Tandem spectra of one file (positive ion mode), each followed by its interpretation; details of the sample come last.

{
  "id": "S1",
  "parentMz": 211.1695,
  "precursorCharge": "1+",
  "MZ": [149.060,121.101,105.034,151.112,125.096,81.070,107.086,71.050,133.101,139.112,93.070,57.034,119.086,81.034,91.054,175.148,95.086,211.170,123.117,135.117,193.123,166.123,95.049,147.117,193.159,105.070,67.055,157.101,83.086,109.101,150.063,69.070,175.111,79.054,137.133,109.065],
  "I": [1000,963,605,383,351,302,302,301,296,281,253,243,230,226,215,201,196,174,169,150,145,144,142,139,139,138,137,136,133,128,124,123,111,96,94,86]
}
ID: C13H23O2+; most likely C13H22O2 as [M+H]+. No structure assigned. Confidence 1.00. tR 190 s.
Peak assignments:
57.034 C3H5O+
67.055 C5H7+
69.070 C5H9+
71.050 C4H7O+
79.054 C6H7+
81.034 C5H5O+
81.070 C6H9+
83.086 C6H11+
91.054 C7H7+
93.070 C7H9+
95.049 C6H7O+
95.086 C7H11+
105.070 C8H9+
107.086 C8H11+
109.065 C7H9O+
109.101 C8H13+
123.117 C9H15+ (loss of C4H8O2)
125.096 C8H13O+ (loss of C5H10O)
133.101 C10H13+ (loss of C3H10O2)
135.117 C10H15+ (loss of C3H8O2)
137.133 C10H17+ (loss of C3H6O2)
139.112 C9H15O+ (loss of C4H8O)
147.117 C11H15+ (loss of C2H8O2)
151.112 C10H15O+ (loss of C3H8O)
175.148 C13H19+ (loss of 2 H2O)
193.159 C13H21O+ (loss of H2O)
211.170 precursor

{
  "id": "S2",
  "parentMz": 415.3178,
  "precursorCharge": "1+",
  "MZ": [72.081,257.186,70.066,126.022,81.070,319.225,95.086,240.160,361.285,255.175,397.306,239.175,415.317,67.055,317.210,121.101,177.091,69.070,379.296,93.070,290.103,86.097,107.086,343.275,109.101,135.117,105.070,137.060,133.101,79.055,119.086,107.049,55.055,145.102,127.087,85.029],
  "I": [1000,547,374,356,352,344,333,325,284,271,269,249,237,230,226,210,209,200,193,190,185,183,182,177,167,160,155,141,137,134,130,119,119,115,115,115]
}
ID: C22H43N2O5+; most likely C22H42N2O5 as [M+H]+. No structure assigned. This scan alone may not settle the call. Confidence 0.81. tR 191 s.
Peak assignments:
55.055 C4H7+
67.055 C5H7+
69.070 C5H9+
70.066 C4H8N+
72.081 C4H10N+
79.055 C6H7+
81.070 C6H9+
85.029 C4H5O2+
86.097 C5H12N+
93.070 C7H9+
95.086 C7H11+
105.070 C8H9+
107.049 C7H7O+
107.086 C8H11+
109.101 C8H13+
119.086 C9H11+
127.087 C6H11N2O+
133.101 C10H13+
135.117 C10H15+
137.060 C8H9O2+
145.102 C11H13+
177.091 C11H13O2+
239.175 C13H23N2O2+
240.160 C13H22NO3+
257.186 C13H25N2O3+
343.275 C22H35N2O+ (loss of H8O4)
361.285 C22H37N2O2+ (loss of 3 H2O)
379.296 C22H39N2O3+ (loss of 2 H2O)
397.306 C22H41N2O4+ (loss of H2O)
415.317 precursor

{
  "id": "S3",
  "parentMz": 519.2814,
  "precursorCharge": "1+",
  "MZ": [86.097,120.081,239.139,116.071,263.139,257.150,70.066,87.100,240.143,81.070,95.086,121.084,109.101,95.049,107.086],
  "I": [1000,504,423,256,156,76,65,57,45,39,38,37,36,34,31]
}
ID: Tentative composition C26H39N4O7+. Confidence 0.80. tR 189 s.
Peak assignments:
70.066 C4H8N+
86.097 C5H12N+
116.071 C5H10NO2+
120.081 C8H10N+
239.139 C12H19N2O3+
257.150 C12H21N2O4+
263.139 C14H19N2O3+

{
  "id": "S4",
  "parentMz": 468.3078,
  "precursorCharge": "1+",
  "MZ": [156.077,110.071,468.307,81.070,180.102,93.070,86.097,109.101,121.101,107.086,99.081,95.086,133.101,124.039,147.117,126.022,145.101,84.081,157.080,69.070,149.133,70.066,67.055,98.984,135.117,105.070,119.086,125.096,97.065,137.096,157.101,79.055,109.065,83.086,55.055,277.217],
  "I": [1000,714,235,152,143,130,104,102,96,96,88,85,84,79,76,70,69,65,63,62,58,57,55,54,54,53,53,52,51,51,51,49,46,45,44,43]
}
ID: C24H42N3O6+; most likely C24H41N3O6 as [M+H]+. No structure assigned. Class: Carboxylic acids and derivatives. This scan alone may not settle the call. Confidence 0.87. tR 192 s.
Peak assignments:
55.055 C4H7+
67.055 C5H7+
69.070 C5H9+
70.066 C4H8N+
79.055 C6H7+
81.070 C6H9+
83.086 C6H11+
84.081 C5H10N+
86.097 C5H12N+
93.070 C7H9+
95.086 C7H11+
97.065 C6H9O+
99.081 C6H11O+
105.070 C8H9+
107.086 C8H11+
109.065 C7H9O+
109.101 C8H13+
110.071 C5H8N3+
119.086 C9H11+
124.039 C6H6NO2+
125.096 C8H13O+
133.101 C10H13+
135.117 C10H15+
137.096 C9H13O+
145.101 C11H13+
147.117 C11H15+
149.133 C11H17+
156.077 C6H10N3O2+
157.101 C12H13+
180.102 C10H14NO2+
277.217 C18H29O2+
468.307 precursor

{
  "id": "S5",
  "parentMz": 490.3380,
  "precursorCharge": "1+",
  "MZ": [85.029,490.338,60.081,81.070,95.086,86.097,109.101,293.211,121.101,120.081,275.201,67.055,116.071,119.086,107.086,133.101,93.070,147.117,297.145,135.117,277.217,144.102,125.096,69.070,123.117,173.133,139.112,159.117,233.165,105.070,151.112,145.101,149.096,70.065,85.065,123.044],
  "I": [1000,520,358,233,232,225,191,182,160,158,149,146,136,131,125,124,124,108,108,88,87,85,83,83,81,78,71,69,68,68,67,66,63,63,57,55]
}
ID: Tentatively the lipid CAR 18:1;O4 (C25H47NO8, [M+H]+). Confidence 0.85. tR 191 s.
Peak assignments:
60.081 C3H10N+
67.055 C5H7+
69.070 C5H9+
70.065 C4H8N+
81.070 C6H9+
85.029 C4H5O2+
85.065 C5H9O+
86.097 C5H12N+
93.070 C7H9+
95.086 C7H11+
105.070 C8H9+
107.086 C8H11+
109.101 C8H13+
116.071 C5H10NO2+
119.086 C9H11+
120.081 C8H10N+
123.044 C7H7O2+
123.117 C9H15+
125.096 C8H13O+
133.101 C10H13+
135.117 C10H15+
139.112 C9H15O+
144.102 C7H14NO2+
145.101 C11H13+
147.117 C11H15+
149.096 C10H13O+
151.112 C10H15O+
159.117 C12H15+
173.133 C13H17+
490.338 precursor

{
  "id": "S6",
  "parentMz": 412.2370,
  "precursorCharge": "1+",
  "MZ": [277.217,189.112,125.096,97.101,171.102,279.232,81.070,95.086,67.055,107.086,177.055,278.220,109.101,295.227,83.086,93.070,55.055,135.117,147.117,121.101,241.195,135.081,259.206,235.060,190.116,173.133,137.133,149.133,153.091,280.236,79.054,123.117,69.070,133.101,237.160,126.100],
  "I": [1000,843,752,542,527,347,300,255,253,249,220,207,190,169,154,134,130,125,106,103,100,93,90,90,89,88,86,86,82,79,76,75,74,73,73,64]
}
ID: Tentative composition C18H38NO7S+. This scan alone may not settle the call. Confidence 0.71. tR 189 s.
Peak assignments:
55.055 C4H7+
67.055 C5H7+
69.070 C5H9+
79.054 C6H7+
81.070 C6H9+
83.086 C6H11+
93.070 C7H9+
95.086 C7H11+
97.101 C7H13+
107.086 C8H11+
109.101 C8H13+
123.117 C9H15+
125.096 C8H13O+
133.101 C10H13+
135.081 C9H11O+
135.117 C10H15+
137.133 C10H17+
147.117 C11H15+
149.133 C11H17+
153.091 C9H13O2+
171.102 C9H15O3+
173.133 C13H17+
177.055 C10H9O3+
189.112 C9H17O4+

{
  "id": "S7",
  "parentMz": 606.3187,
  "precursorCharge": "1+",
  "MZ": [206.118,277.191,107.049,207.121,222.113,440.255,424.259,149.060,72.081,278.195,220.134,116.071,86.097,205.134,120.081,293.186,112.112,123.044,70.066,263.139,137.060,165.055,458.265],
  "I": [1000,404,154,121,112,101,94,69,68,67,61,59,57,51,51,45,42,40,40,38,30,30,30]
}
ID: Tentative composition C34H44N3O7+. Confidence 0.62. tR 189 s.
Chance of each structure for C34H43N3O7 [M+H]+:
O=C(CCc1ccc(O)cc1)NCCCCN(CCCNC(=O)CCc1ccc(O)cc1)C(=O)CCc1ccc(O)c(O)c1 (in silico) (0.06)
O=C(CCc1ccc(O)c(O)c1)NCCCCN(CCCNC(=O)CCc1ccc(O)cc1)C(=O)CCc1ccc(O)cc1 (in silico) (0.04)
not listed (0.90)
Peak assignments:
72.081 C4H10N+
86.097 C5H12N+
107.049 C7H7O+
112.112 C7H14N+
116.071 C5H10NO2+
120.081 C8H10N+
123.044 C7H7O2+
149.060 C9H9O2+
205.134 C12H17N2O+
206.118 C12H16NO2+
220.134 C13H18NO2+
222.113 C12H16NO3+
277.191 C16H25N2O2+
293.186 C16H25N2O3+
424.259 C25H34N3O3+
440.255 C25H34N3O4+

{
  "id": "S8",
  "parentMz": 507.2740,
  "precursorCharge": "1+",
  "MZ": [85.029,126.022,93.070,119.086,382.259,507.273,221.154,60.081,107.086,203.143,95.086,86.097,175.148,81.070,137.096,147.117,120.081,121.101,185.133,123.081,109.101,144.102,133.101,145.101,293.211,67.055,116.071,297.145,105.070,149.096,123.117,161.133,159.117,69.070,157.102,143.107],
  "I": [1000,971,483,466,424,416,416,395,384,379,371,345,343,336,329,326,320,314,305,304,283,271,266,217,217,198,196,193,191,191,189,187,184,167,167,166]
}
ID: C23H43N2O8S+; most likely C23H42N2O8S as [M+H]+. No structure assigned. This scan alone may not settle the call. Confidence 0.72. tR 190 s.
Peak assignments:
60.081 C3H10N+
67.055 C5H7+
69.070 C5H9+
81.070 C6H9+
85.029 C4H5O2+
86.097 C5H12N+
93.070 C7H9+
95.086 C7H11+
105.070 C8H9+
107.086 C8H11+
109.101 C8H13+
116.071 C5H10NO2+
119.086 C9H11+
120.081 C8H10N+
123.081 C8H11O+
123.117 C9H15+
126.022 C2H8NO3S+
133.101 C10H13+
137.096 C9H13O+
143.107 C8H15O2+
144.102 C7H14NO2+
145.101 C11H13+
147.117 C11H15+
149.096 C10H13O+
157.102 C12H13+
159.117 C12H15+
161.133 C12H17+
175.148 C13H19+
185.133 C14H17+
203.143 C14H19O+
221.154 C14H21O2+
293.211 C18H29O3+
297.145 C14H21N2O5+
382.259 C21H36NO5+
507.273 precursor

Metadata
Sample origin: Mus musculus
Acquired on: Q Exactive
Study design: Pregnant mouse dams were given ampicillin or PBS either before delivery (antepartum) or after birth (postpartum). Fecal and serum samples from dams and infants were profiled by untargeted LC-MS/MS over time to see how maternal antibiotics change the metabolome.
Material: feces
Method: C18 positive mode DDA Q Exactive
Title: Maternal Infant Mouse Antibiotics
Accession: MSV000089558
